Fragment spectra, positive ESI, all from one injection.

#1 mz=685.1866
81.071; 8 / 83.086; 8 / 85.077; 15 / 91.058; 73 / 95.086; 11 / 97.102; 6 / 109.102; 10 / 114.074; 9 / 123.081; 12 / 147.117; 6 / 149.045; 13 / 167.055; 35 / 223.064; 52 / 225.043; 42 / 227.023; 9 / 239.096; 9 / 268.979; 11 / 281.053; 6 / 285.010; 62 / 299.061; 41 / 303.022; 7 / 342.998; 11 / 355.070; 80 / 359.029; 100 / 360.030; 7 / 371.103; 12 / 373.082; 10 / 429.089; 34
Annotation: Reads as siloxane background ion. Elutes at 12.0 min.

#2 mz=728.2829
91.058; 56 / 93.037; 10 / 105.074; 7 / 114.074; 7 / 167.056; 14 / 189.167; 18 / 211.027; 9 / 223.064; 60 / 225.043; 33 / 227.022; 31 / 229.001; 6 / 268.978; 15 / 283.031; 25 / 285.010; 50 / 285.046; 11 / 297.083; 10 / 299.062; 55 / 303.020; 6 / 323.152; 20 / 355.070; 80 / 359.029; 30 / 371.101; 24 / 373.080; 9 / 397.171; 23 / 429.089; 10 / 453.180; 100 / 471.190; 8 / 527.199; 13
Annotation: Reads as siloxane background ion. Elutes at 12.0 min.

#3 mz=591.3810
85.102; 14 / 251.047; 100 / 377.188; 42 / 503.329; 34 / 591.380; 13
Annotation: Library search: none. Formula candidates: C34H56O6P+, score 0.72. Top candidate: [M+H]+ of C34H55O6P. Under C34H56O6P+: fragment formulas: 503.329 C30H48O4P+, 377.188 C21H30O4P+, 251.047 C12H12O4P+, 85.102 C6H13+. Elutes at 12.2 min.

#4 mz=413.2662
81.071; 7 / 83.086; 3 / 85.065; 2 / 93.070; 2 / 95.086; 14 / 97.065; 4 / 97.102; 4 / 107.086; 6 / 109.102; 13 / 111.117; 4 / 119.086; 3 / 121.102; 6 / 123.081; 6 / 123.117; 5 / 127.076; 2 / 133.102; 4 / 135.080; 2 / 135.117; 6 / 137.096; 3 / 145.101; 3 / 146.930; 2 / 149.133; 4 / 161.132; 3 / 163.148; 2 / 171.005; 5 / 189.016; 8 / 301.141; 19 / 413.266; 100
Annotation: Ion formula probably C24H38NaO4+. Elutes at 11.9 min.
Peaks: 413.266 C24H38NaO4+ precursor; 301.141 C16H22NaO4+; 189.016 C8H6NaO4+; 163.148 C12H19+; 149.133 C11H17+; 145.101 C11H13+; 137.096 C9H13O+; 135.117 C10H15+; 135.080 C9H11O+; 133.102 C10H13+; 127.076 C7H11O2+; 123.117 C9H15+; 119.086 C9H11+; 111.117 C8H15+; 109.102 C8H13+; 107.086 C8H11+; 97.102 C7H13+; 97.065 C6H9O+; 95.086 C7H11+; 93.070 C7H9+; 85.065 C5H9O+; 83.086 C6H11+; 81.071 C6H9+

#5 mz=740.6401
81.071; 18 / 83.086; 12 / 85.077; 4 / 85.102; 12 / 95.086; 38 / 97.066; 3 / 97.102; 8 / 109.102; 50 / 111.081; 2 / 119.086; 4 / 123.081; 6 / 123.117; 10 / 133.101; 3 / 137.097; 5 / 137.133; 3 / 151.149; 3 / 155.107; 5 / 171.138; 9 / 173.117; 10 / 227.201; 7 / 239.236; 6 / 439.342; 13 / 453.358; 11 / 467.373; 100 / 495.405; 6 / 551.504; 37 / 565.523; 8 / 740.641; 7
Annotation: Ion formula probably C44H86NO7+. Elutes at 11.7 min.
Peaks: 740.641 C44H86NO7+ precursor; 565.523 C36H69O4+; 551.504 C35H67O4+; 495.405 C30H55O5+; 467.373 C28H51O5+; 453.358 C27H49O5+; 439.342 C26H47O5+; 227.201 C14H27O2+; 173.117 C9H17O3+; 171.138 C10H19O2+; 155.107 C9H15O2+; 137.097 C9H13O+; 123.117 C9H15+; 119.086 C9H11+; 109.102 C8H13+; 97.102 C7H13+; 95.086 C7H11+; 85.102 C6H13+; 83.086 C6H11+; 81.071 C6H9+

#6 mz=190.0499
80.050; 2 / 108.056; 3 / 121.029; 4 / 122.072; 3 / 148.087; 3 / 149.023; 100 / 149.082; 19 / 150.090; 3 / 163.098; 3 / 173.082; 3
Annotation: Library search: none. Formula candidates: C10H8NO3+, score 0.92. Top candidate: [M+H]+ of C10H7NO3. Under C10H8NO3+: peaks explained: 149.023 C8H5O3+, 121.029 C7H5O2+. Elutes at 11.9 min.

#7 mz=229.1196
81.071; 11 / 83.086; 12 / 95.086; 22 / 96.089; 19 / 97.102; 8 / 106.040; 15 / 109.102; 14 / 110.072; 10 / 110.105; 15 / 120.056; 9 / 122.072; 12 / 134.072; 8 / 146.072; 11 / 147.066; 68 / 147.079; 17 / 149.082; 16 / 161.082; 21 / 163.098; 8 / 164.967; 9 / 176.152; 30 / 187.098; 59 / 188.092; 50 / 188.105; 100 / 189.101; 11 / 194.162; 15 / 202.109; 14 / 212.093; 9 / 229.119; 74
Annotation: Ion formula probably C11H13N6+. Elutes at 12.3 min.
Peaks: 229.119 C11H13N6+ precursor; 212.093 C11H10N5+ (NH3 lost); 202.109 C10H12N5+ (HCN lost); 188.105 C10H12N4+•; 187.098 C10H11N4+ (CH2N2 lost); 163.098 C8H11N4+ (C3H2N2 lost); 161.082 C8H9N4+ (C3H4N2 lost); 149.082 C7H9N4+ (C4H4N2 lost); 147.079 C8H9N3+•; 147.066 C7H7N4+ (C4H6N2 lost); 146.072 C8H8N3+ (C3H5N3 lost); 134.072 C7H8N3+ (C4H5N3 lost); 122.072 C6H8N3+; 120.056 C6H6N3+; 110.072 C5H8N3+; 106.040 C5H4N3+; 95.086 C7H11+; 81.071 C6H9+

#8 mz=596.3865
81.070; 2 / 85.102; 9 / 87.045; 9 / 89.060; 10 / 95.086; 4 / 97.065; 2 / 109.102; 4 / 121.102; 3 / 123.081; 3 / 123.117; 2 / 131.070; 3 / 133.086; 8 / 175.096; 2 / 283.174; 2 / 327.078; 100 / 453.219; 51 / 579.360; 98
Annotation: Likely formula C36H51O4P ([M+NH4]+, ion C36H55NO4P+). Class: Organic phosphoric acids and derivatives. Elutes at 11.9 min.
Peaks: 579.360 C36H52O4P+ (NH3 lost); 453.219 C27H34O4P+; 327.078 C18H16O4P+; 109.102 C8H13+; 95.086 C7H11+; 85.102 C6H13+

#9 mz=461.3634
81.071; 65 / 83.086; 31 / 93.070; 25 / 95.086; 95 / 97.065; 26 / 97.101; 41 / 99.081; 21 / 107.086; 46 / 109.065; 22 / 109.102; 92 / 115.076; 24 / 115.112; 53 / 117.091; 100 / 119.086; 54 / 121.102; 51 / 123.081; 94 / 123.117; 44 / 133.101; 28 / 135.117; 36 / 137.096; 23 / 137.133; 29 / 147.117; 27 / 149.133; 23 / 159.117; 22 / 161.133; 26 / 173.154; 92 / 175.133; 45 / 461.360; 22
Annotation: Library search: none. Formula candidates: C29H49O4+, score 0.74. Under C29H49O4+: main product ions: 175.133 C9H19O3+, 173.154 C10H21O2+, 161.133 C12H17+, 159.117 C12H15+, 149.133 C11H17+, 147.117 C11H15+, 137.133 C10H17+, 137.096 C9H13O+, 135.117 C10H15+, 133.101 C10H13+, 123.117 C9H15+, 119.086 C9H11+, 117.091 C6H13O2+, 115.112 C7H15O+, 115.076 C6H11O2+, 109.102 C8H13+, 109.065 C7H9O+, 107.086 C8H11+, 99.081 C6H11O+, 97.101 C7H13+, 97.065 C6H9O+, 95.086 C7H11+, 93.070 C7H9+, 83.086 C6H11+, 81.071 C6H9+. Elutes at 11.6 min.

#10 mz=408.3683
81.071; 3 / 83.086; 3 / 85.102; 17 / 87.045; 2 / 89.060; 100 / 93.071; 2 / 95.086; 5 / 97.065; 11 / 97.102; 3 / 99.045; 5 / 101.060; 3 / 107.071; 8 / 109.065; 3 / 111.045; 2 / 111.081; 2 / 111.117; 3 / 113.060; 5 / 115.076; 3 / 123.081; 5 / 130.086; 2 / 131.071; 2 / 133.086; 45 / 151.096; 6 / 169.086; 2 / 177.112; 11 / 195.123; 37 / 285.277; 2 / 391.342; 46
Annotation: Tentatively 2-[2-[2-(2-tetradecoxyethoxy)ethoxy]ethoxy]ethanol, CCCCCCCCCCCCCCOCCOCCOCCOCCO or a related isomer (C22H46O5, [M+NH4]+). Class: Organooxygen compounds. Elutes at 12.6 min.
Structure candidates for C22H46O5 [M+NH4]+, most likely first: 2-[2-[2-(2-tetradecoxyethoxy)ethoxy]ethoxy]ethanol, CCCCCCCCCCCCCCOCCOCCOCCOCCO (0.67); not listed (0.33)
Peaks: 195.123 C8H19O5+; 151.096 C6H15O4+; 113.060 C6H9O2+; 107.071 C4H11O3+; 99.045 C5H7O2+; 97.065 C6H9O+; 95.086 C7H11+; 85.102 C6H13+

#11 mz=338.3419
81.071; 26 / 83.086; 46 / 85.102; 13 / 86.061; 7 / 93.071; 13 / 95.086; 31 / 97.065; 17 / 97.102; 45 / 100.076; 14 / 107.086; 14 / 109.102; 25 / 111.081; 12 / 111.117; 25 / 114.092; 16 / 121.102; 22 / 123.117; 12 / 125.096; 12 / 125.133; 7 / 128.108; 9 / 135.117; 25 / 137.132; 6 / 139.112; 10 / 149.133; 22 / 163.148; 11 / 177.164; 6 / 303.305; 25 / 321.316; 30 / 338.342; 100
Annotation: Likely formula C22H43NO ([M+H]+, ion C22H44NO+). Class: Fatty Acyls. Elutes at 11.7 min.
Peaks: 338.342 C22H44NO+ precursor; 321.316 C22H41O+ (NH3 lost); 303.305 C22H39+ (H2O + NH3 lost); 177.164 C13H21+; 163.148 C12H19+; 149.133 C11H17+; 139.112 C9H15O+; 137.132 C10H17+; 135.117 C10H15+; 128.108 C7H14NO+; 125.133 C9H17+; 125.096 C8H13O+; 123.117 C9H15+; 114.092 C6H12NO+; 111.117 C8H15+; 111.081 C7H11O+; 109.102 C8H13+; 107.086 C8H11+; 100.076 C5H10NO+; 97.102 C7H13+; 97.065 C6H9O+; 95.086 C7H11+; 93.071 C7H9+; 86.061 C4H8NO+; 85.102 C6H13+; 83.086 C6H11+; 81.071 C6H9+

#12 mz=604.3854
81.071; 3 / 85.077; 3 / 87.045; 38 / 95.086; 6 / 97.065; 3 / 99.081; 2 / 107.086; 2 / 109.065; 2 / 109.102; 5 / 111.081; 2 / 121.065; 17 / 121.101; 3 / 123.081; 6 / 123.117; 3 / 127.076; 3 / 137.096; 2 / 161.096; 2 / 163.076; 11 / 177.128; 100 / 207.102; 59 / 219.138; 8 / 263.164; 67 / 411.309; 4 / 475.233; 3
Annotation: [M+NH4]+ of C34H50O8, probably Cc1cc(CCC(=O)OCCOCCOCCOC(=O)CCc2cc(C)c(O)c(C(C)(C)C)c2)cc(C(C)(C)C)c1O. Class: Benzene and substituted derivatives. Elutes at 11.7 min.
Structure candidates for C34H50O8 [M+NH4]+, most likely first: Cc1cc(CCC(=O)OCCOCCOCCOC(=O)CCc2cc(C)c(O)c(C(C)(C)C)c2)cc(C(C)(C)C)c1O (0.82); not listed (0.18)
Peaks: 263.164 C16H23O3+; 219.138 C14H19O2+; 207.102 C12H15O3+; 177.128 C12H17O+; 163.076 C10H11O2+; 121.065 C8H9O+; 109.102 C8H13+; 95.086 C7H11+; 87.045 C4H7O2+

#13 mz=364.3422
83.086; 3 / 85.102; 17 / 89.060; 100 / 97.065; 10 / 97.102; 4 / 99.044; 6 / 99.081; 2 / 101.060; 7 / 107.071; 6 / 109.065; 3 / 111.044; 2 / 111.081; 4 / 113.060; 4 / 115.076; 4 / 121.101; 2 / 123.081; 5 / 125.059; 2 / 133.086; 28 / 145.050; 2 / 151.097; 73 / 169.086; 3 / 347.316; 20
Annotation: Tentatively 2-[2-(2-tetradecoxyethoxy)ethoxy]ethanol, CCCCCCCCCCCCCCOCCOCCOCCO or a related isomer (C20H42O4, [M+NH4]+). Class: Organooxygen compounds. Elutes at 12.5 min.
Structure candidates for C20H42O4 [M+NH4]+, most likely first: 2-[2-(2-tetradecoxyethoxy)ethoxy]ethanol, CCCCCCCCCCCCCCOCCOCCOCCO (0.36); not listed (0.64)
Peaks: 347.316 C20H43O4+ (NH3 lost); 151.097 C6H15O4+; 113.060 C6H9O2+; 107.071 C4H11O3+; 101.060 C5H9O2+; 99.044 C5H7O2+; 97.065 C6H9O+; 85.102 C6H13+

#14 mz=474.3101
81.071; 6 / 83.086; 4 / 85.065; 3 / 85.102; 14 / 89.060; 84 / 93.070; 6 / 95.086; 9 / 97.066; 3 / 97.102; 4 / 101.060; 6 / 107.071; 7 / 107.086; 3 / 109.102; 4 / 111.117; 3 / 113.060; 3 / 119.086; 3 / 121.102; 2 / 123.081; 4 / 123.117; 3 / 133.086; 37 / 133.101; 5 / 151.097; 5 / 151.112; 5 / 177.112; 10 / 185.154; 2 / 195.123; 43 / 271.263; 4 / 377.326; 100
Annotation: Tentatively CCCCCCCCCCCCCOCCOCCOCCOCCOS(=O)(=O)O or a related isomer (C21H44O8S, [M+NH4]+). Class: Organic sulfuric acids and derivatives. Elutes at 11.7 min.
Structure candidates for C21H44O8S [M+NH4]+, most likely first: CCCCCCCCCCCCCOCCOCCOCCOCCOS(=O)(=O)O (0.61); not listed (0.39)
Peaks: 377.326 C21H45O5+ (H3NO3S lost); 271.263 C17H35O2+; 195.123 C8H19O5+; 177.112 C8H17O4+; 151.112 C10H15O+; 151.097 C6H15O4+; 133.101 C10H13+; 133.086 C6H13O3+; 109.102 C8H13+; 107.071 C4H11O3+; 101.060 C5H9O2+; 95.086 C7H11+; 93.070 C7H9+; 89.060 C4H9O2+; 85.102 C6H13+; 83.086 C6H11+; 81.071 C6H9+

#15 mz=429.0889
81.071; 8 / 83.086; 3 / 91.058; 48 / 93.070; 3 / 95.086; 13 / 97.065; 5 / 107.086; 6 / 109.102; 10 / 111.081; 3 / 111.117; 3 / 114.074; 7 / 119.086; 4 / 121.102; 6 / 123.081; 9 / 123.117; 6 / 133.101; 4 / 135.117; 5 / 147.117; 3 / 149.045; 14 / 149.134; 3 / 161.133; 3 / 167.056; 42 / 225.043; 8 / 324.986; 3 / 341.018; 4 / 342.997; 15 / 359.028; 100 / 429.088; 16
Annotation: Reads as siloxane background ion. Elutes at 12.0 min.

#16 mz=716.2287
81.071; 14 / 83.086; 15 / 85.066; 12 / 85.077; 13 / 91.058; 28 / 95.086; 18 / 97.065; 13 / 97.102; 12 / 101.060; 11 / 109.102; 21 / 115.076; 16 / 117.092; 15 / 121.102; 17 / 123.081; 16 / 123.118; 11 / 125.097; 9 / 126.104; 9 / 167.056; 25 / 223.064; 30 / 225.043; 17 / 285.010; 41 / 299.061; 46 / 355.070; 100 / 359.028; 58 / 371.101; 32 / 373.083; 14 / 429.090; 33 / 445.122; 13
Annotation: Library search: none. No formula scored well. Small ions: 123.118 C9H15+, 115.076 C6H11O2+, 101.060 C5H9O2+, 97.102 C7H13+, 97.065 C6H9O+, 95.086 C7H11+, 85.077 C4H9N2+, 81.071 C6H9+. Elutes at 12.0 min.

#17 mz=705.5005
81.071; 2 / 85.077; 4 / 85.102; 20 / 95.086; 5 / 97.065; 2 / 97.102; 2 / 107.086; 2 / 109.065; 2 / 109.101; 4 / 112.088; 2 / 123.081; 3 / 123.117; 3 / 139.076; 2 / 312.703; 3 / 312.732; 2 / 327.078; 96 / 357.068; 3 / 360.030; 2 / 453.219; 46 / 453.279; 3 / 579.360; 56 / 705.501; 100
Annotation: Ion formula probably C45H70O4P+. Elutes at 12.4 min.
Structure candidates for C45H69O4P [M+H]+, most likely first: tris(2-nonylphenyl) phosphate, CCCCCCCCCc1ccccc1OP(=O)(Oc1ccccc1CCCCCCCCC)Oc1ccccc1CCCCCCCCC (0.09); tris[2-(7-methyloctyl)phenyl] phosphate, CC(C)CCCCCCc1ccccc1OP(=O)(Oc1ccccc1CCCCCCC(C)C)Oc1ccccc1CCCCCCC(C)C (0.07); tris(4-nonylphenyl) phosphate, CCCCCCCCCc1ccc(OP(=O)(Oc2ccc(CCCCCCCCC)cc2)Oc2ccc(CCCCCCCCC)cc2)cc1 (0.07); CCCCCCC(C)(C)c1ccc(OP(=O)(Oc2ccc(C(C)(C)CCCCCC)cc2)Oc2ccc(C(C)(C)CCCCCC)cc2)cc1 (in silico) (0.04); not listed (0.73)
Peaks: 705.501 C45H70O4P+ precursor; 579.360 C36H52O4P+; 327.078 C18H16O4P+; 95.086 C7H11+; 85.102 C6H13+

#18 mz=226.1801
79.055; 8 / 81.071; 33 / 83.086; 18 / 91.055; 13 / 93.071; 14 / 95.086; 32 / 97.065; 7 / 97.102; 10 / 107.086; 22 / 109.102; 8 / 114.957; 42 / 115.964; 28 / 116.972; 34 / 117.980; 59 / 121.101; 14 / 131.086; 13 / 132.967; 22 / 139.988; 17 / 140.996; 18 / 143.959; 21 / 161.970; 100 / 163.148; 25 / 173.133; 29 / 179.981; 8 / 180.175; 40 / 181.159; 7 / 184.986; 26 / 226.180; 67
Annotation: Ion formula probably C13H24NO2+. The call may need more than this one scan. Much of the strong signal is not assigned to this ion. Elutes at 12.1 min.

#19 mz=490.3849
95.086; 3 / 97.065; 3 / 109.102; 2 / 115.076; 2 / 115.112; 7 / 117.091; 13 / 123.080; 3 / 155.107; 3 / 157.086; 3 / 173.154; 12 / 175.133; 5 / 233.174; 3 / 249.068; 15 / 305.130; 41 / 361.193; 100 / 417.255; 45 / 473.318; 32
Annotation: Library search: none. No formula scored well. Small ions: 117.091 C6H13O2+, 115.112 C7H15O+. Elutes at 11.9 min.

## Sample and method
Organism listed for the study: Bacillariophyta
Instrument: Q Exactive
Preparation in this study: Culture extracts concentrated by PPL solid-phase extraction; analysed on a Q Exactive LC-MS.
Extract: PPL solid-phase extraction
Project: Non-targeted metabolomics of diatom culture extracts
